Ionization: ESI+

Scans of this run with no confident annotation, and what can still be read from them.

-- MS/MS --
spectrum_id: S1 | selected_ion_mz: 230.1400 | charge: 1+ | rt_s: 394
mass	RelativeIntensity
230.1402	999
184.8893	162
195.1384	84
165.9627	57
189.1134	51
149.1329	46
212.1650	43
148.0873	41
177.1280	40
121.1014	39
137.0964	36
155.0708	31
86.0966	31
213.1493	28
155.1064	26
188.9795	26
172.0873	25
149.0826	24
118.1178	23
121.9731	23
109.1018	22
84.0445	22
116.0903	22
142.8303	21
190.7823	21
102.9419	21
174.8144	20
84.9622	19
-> Tentative composition C12H16N5+. This spectrum alone may not be enough to confirm it.

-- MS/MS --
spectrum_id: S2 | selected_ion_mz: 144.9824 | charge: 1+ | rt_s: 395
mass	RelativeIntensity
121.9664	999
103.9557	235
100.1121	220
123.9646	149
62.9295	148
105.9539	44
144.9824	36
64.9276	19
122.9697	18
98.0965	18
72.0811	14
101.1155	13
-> Reads as inorganic or metal-containing ion. Estimated probability 0.80.

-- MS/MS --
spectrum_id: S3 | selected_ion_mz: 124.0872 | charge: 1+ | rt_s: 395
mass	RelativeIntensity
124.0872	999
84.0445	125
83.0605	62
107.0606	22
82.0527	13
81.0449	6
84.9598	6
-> Composition C6H10N3+; not identified further.

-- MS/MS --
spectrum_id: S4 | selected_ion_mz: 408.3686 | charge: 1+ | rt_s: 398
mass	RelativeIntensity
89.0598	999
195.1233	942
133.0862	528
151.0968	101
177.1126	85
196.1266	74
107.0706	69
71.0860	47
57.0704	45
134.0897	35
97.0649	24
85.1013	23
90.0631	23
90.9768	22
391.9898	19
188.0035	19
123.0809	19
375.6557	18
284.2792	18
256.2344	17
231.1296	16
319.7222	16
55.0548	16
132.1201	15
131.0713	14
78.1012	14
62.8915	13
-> [M+NH4]+ of C22H46O5; a weak lead is 2-[2-[2-(2-tetradecoxyethoxy)ethoxy]ethoxy]ethanol, CCCCCCCCCCCCCCOCCOCCOCCOCCO or something close to it. Likely class: Organooxygen compounds. Estimated probability 0.63.
Candidates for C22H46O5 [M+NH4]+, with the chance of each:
- 2-[2-[2-(2-tetradecoxyethoxy)ethoxy]ethoxy]ethanol, CCCCCCCCCCCCCCOCCOCCOCCOCCO 0.63
- other 0.37
Annotated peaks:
- 195.1233: C8H19O5+
- 151.0968: C6H15O4+
- 107.0706: C4H11O3+
- 71.0860: C5H11+
- 57.0704: C4H9+

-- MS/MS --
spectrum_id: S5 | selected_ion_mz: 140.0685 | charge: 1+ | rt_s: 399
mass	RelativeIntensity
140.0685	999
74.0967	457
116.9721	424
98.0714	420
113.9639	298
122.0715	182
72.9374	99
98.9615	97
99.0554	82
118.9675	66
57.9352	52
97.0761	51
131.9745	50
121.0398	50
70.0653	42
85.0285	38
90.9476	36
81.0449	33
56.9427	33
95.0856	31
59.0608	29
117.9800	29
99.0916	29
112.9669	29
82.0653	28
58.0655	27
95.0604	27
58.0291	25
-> Fragments with one fitting formula: 99.0554 C4H7N2O+, 98.0714 C4H8N3+, 95.0604 C5H7N2+, 81.0449 C4H5N2+, 70.0653 C4H8N+, 59.0608 C2H7N2+, 58.0655 C3H8N+, 58.0291 C2H4NO+.

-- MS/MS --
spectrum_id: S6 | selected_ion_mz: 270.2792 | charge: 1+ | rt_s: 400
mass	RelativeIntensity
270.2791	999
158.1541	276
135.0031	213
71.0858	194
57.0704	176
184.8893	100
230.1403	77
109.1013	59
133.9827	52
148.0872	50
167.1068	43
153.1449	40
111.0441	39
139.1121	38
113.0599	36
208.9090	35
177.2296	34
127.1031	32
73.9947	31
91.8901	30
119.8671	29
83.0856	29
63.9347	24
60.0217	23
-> Composition C17H36NO+; not identified further. This scan alone may not settle the call.

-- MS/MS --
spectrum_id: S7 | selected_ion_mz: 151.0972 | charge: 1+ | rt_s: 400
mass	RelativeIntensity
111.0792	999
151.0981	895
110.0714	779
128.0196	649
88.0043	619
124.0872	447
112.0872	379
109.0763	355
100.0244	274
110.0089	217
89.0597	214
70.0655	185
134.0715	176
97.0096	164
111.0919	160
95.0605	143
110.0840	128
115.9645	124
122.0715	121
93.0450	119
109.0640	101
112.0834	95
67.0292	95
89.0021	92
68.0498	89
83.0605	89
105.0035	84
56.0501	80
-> Tentative composition C7H11N4+. This scan alone may not settle the call. Estimated probability 0.78.
Annotated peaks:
- 151.0981: C7H11N4+ (precursor)
- 134.0715: C7H8N3+
- 124.0872: C6H10N3+
- 122.0715: C6H8N3+
- 112.0872: C5H10N3+
- 111.0919: C6H11N2+
- 110.0714: C5H8N3+
- 109.0763: C6H9N2+
- 109.0640: C5H7N3+•
- 95.0605: C5H7N2+
- 93.0450: C5H5N2+
- 83.0605: C4H7N2+
- 70.0655: C4H8N+
- 68.0498: C4H6N+
- 67.0292: C3H3N2+
- 56.0501: C3H6N+

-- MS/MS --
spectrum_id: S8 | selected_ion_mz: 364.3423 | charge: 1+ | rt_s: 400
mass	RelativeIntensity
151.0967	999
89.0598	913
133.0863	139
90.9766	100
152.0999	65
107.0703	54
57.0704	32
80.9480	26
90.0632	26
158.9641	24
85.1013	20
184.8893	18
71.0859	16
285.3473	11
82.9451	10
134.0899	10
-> [M+NH4]+ of C20H42O4; a weak lead is 2-[2-(2-tetradecoxyethoxy)ethoxy]ethanol, CCCCCCCCCCCCCCOCCOCCOCCO or something close to it. Likely class: Organooxygen compounds. Estimated probability 0.59.
Candidates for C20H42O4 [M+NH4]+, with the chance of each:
- 2-[2-(2-tetradecoxyethoxy)ethoxy]ethanol, CCCCCCCCCCCCCCOCCOCCOCCO 0.59
- other 0.41
Annotated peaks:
- 151.0967: C6H15O4+
- 107.0703: C4H11O3+

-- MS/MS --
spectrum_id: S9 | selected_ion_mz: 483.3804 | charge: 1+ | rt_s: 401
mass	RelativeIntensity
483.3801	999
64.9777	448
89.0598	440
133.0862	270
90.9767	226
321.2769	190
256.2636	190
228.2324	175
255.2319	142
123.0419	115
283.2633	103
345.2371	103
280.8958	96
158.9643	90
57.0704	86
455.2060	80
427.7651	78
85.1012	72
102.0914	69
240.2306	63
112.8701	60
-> Fragments with one fitting formula: 133.0862 C6H13O3+, 102.0914 C5H12NO+, 89.0598 C4H9O2+, 85.1012 C6H13+, 57.0704 C4H9+.

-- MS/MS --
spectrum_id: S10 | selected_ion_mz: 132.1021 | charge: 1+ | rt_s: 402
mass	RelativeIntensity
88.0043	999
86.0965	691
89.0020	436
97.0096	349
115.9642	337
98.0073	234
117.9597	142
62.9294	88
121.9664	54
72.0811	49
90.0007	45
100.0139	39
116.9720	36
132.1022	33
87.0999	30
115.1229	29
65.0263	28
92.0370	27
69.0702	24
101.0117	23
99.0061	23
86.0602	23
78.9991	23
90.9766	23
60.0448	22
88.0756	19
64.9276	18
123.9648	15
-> Composition C6H14NO2+; not identified further. Much of the strong signal is not assigned to this ion.

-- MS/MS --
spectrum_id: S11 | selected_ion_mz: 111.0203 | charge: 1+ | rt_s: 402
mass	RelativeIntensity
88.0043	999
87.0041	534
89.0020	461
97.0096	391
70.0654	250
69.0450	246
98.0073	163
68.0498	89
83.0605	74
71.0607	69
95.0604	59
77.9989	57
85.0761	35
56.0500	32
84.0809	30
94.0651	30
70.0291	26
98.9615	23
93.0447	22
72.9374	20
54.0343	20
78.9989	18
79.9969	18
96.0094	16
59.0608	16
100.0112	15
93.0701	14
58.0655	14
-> No annotation.

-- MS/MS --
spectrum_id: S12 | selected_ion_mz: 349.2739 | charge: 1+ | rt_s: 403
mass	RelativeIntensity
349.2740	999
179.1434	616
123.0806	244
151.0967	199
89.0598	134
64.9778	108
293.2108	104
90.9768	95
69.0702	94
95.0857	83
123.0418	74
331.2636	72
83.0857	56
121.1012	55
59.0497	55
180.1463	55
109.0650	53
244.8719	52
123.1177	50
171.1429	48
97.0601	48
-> C22H37O3+; most likely C22H36O3 as [M+H]+. No structure assigned. Estimated probability 0.80.
Candidates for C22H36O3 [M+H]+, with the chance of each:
- 12,15-Epoxy-13,14-dimethyleicosa-10,12,14-trienoic acid, CCCCCc1oc(C=CCCCCCCCCC(=O)O)c(C)c1C 0.29
- other 0.71
Annotated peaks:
- 349.2740: C22H37O3+ (precursor)
- 331.2636: C22H35O2+
- 293.2108: C18H29O3+
- 179.1434: C12H19O+
- 123.1177: C9H15+
- 123.0806: C8H11O+
- 121.1012: C9H13+
- 109.0650: C7H9O+
- 95.0857: C7H11+
- 83.0857: C6H11+
- 69.0702: C5H9+
- 59.0497: C3H7O+

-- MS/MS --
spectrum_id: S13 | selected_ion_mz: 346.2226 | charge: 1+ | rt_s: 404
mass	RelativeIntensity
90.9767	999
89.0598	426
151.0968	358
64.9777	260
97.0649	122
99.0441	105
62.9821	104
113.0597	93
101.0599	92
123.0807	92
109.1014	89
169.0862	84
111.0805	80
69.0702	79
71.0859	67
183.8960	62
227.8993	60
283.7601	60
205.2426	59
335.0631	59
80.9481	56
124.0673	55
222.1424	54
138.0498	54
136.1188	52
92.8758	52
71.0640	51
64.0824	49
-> Tentative composition C17H32NO6+. This spectrum alone may not be enough to confirm it. Much of the strong signal is not assigned to this ion.

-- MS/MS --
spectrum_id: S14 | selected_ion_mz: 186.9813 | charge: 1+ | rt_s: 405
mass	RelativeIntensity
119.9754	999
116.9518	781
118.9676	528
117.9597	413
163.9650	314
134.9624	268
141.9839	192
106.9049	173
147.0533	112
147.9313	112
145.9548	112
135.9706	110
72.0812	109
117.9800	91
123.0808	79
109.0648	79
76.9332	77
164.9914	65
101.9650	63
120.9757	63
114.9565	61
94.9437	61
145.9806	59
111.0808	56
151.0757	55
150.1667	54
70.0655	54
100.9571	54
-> Reads as inorganic or metal-containing ion. Estimated probability 0.80.

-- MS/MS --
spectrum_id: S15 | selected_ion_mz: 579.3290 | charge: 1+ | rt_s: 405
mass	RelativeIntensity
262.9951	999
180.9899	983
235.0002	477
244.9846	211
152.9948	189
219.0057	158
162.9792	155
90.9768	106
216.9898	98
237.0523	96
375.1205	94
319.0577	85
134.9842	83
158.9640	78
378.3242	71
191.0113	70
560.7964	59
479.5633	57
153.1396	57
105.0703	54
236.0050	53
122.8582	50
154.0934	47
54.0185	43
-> C28H52O10P+; most likely C28H51O10P as [M+H]+. No structure assigned. Estimated probability 0.83.
Candidates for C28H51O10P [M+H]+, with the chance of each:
- CCCCOC(=O)CC(C(=O)OCCCC)P(=O)(OCCCC)C(CC(=O)OCCCC)C(=O)OCCCC (in silico) 0.18
- other 0.82
Annotated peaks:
- 262.9951: C8H8O8P+
- 244.9846: C8H6O7P+
- 237.0523: C8H14O6P+
- 235.0002: C7H8O7P+
- 219.0057: C7H8O6P+
- 216.9898: C7H6O6P+
- 191.0113: C6H8O5P+
- 180.9899: C4H6O6P+
- 162.9792: C4H4O5P+
- 152.9948: C3H6O5P+
- 134.9842: C3H4O4P+
- 105.0703: C8H9+

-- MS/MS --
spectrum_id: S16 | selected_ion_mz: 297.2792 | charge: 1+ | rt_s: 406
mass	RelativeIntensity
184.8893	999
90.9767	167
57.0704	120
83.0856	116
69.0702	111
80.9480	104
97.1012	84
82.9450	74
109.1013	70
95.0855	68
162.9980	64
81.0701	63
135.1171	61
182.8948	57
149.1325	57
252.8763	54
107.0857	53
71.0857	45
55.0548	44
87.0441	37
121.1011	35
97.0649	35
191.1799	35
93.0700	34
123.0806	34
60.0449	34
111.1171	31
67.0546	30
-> Composition C19H37O2+; not identified further. Much of the strong signal is not assigned to this ion.

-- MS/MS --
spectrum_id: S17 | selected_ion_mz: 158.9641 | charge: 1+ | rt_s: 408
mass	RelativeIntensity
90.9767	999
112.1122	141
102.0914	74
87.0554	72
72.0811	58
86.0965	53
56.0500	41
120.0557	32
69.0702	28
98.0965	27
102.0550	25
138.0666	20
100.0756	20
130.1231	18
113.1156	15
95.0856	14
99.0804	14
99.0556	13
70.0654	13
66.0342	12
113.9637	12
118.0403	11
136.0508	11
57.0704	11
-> Reads as inorganic or metal-containing ion. This scan alone may not settle the call. Estimated probability 0.78.

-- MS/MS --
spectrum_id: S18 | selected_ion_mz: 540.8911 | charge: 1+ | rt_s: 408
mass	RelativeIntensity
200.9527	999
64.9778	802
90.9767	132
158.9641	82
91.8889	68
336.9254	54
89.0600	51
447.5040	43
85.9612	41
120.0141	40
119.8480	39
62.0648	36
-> Reads as inorganic or metal-containing ion. Estimated probability 0.80.

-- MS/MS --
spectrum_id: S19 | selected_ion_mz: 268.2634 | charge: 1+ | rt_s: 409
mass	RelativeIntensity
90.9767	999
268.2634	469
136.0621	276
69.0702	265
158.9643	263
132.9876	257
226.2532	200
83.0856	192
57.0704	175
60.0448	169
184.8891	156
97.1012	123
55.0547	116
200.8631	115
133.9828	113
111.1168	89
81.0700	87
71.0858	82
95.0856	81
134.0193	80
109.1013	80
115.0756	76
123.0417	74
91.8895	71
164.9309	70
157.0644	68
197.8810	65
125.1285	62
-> Tentative composition C17H34NO+. Much of the strong signal is not assigned to this ion.
